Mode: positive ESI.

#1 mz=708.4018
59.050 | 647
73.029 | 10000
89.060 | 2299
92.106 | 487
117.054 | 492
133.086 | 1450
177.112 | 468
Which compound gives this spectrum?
Fragments with one fitting formula: 133.086 C6H13O3+, 89.060 C4H9O2+, 73.029 C3H5O2+. RT 24.1 min.

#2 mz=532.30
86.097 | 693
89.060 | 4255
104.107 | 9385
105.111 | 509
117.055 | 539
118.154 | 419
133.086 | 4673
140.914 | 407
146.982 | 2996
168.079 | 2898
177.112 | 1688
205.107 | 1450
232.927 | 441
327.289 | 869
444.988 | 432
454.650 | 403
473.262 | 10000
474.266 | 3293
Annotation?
Fragments with one fitting formula: 104.107 C5H14NO+, 89.060 C4H9O2+, 86.097 C5H12N+. RT 24.1 min.

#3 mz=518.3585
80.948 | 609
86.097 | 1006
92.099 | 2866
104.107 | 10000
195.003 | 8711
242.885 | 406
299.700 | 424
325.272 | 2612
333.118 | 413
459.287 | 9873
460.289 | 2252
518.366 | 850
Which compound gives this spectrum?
Fragments with one fitting formula: 104.107 C5H14NO+, 86.097 C5H12N+. RT 24.1 min.

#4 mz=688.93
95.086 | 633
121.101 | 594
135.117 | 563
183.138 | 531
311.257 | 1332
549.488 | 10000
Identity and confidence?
Fragments with one fitting formula: 135.117 C10H15+, 121.101 C9H13+, 95.086 C7H11+. RT 24.1 min.

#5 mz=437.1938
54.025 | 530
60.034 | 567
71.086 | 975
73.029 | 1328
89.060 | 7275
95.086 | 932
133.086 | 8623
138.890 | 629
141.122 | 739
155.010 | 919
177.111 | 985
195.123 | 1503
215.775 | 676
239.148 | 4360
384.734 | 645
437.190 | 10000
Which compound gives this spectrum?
Fragments with one fitting formula: 89.060 C4H9O2+, 73.029 C3H5O2+, 71.086 C5H11+. RT 24.1 min.

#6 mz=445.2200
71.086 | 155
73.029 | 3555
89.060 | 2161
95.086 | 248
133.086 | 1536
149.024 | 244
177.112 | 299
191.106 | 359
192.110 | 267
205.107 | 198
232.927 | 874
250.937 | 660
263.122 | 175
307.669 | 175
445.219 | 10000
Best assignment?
Fragments with one fitting formula: 95.086 C7H11+, 89.060 C4H9O2+, 73.029 C3H5O2+. RT 24.0 min.

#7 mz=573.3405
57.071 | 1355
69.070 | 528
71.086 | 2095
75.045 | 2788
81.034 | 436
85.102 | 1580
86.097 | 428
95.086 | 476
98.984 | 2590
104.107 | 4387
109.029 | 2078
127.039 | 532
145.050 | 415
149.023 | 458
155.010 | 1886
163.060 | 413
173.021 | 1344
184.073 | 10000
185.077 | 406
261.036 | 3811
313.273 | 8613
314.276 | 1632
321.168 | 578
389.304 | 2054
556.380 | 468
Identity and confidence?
Fragments with one fitting formula: 104.107 C5H14NO+, 75.045 C3H7O2+, 71.086 C5H11+. RT 24.1 min.

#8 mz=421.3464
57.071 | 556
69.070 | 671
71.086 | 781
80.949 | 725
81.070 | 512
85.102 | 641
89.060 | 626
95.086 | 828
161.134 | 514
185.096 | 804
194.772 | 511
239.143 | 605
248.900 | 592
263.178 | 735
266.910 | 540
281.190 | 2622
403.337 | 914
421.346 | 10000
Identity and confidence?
Fragments with one fitting formula: 95.086 C7H11+, 71.086 C5H11+, 69.070 C5H9+. RT 24.2 min.

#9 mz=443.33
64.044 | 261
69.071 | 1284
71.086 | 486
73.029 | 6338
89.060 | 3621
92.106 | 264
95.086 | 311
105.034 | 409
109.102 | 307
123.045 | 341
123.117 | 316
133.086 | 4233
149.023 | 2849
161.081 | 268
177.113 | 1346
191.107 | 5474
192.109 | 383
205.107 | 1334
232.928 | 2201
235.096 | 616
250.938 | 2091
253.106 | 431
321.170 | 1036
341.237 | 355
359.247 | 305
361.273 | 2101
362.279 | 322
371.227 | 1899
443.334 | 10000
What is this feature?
Fragments with one fitting formula: 133.086 C6H13O3+, 89.060 C4H9O2+, 73.029 C3H5O2+. RT 24.0 min.

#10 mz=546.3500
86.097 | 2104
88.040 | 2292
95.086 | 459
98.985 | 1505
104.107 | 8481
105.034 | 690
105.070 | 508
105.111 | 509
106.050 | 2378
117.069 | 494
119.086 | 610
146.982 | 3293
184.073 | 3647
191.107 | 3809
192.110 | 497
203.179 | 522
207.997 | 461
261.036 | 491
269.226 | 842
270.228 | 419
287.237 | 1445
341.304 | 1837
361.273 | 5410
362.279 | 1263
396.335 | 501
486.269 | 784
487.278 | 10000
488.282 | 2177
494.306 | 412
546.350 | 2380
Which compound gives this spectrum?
Fragments with one fitting formula: 106.050 C3H8NO3+, 104.107 C5H14NO+, 88.040 C3H6NO2+. RT 24.0 min.

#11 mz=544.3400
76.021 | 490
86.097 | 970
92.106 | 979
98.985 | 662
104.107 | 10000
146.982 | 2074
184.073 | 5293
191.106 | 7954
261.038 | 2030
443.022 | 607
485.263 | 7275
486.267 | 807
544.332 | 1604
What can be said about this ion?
Fragments with one fitting formula: 104.107 C5H14NO+, 86.097 C5H12N+. RT 24.0 min.

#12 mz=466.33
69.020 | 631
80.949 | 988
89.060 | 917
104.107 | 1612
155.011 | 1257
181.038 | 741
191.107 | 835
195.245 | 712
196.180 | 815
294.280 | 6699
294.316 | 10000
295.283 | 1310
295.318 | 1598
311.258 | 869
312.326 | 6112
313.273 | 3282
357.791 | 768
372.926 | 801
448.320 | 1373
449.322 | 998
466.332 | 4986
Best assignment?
Fragments with one fitting formula: 104.107 C5H14NO+, 89.060 C4H9O2+. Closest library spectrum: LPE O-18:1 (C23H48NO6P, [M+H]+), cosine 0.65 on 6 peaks; too weak to name it. RT 24.1 min.

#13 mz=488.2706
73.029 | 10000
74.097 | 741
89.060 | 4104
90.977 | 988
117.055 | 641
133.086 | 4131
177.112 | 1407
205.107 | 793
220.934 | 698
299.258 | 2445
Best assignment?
Fragments with one fitting formula: 89.060 C4H9O2+, 74.097 C4H12N+, 73.029 C3H5O2+. RT 24.0 min.

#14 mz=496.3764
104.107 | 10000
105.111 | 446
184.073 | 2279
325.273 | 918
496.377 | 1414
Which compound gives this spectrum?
Fragments with one fitting formula: 104.107 C5H14NO+. RT 24.1 min.

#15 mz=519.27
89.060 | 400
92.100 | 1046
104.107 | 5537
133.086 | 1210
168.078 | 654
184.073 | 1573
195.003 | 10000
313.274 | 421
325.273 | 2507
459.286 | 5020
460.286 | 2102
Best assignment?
Fragments with one fitting formula: 133.086 C6H13O3+, 104.107 C5H14NO+. RT 24.2 min.

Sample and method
Source: Theonella swinhoei
Instrument: Q Exactive
Preparation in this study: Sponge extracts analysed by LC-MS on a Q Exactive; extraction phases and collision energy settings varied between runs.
Data set: Theonella swinhoei (white chemotype)
